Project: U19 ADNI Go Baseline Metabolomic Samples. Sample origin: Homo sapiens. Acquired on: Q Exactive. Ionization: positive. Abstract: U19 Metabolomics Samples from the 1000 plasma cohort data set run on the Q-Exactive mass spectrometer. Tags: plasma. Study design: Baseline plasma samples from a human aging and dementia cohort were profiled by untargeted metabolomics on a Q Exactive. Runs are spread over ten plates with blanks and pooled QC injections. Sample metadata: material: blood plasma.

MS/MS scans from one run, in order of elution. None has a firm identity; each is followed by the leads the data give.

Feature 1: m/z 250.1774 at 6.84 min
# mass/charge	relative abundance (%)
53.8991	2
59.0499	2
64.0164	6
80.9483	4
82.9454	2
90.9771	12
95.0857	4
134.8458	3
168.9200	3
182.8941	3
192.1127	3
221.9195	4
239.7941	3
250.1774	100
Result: Ion formula C13H25NNaO2+; adduct and structure open. Another ion of the same compound would help confirm this.

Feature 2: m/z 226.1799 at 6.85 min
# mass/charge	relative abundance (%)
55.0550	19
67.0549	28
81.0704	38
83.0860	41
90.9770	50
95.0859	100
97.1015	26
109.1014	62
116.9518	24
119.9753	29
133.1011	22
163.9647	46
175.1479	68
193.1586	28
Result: Ion formula probably C13H24NO2+. Confidence 0.85.
Peak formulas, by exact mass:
  m/z 133.1011 C10H13+ (loss of C3H11NO2)
  m/z 109.1014 C8H13+
  m/z 97.1015 C7H13+
  m/z 95.0859 C7H11+
  m/z 83.0860 C6H11+
  m/z 81.0704 C6H9+
  m/z 67.0549 C5H7+
  m/z 55.0550 C4H7+

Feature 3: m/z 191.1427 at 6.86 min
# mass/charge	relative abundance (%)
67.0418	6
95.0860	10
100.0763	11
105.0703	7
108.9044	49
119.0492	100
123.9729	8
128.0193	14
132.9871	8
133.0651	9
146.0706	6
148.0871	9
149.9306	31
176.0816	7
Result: Likely formula C13H18O ([M+H]+, ion C13H19O+).
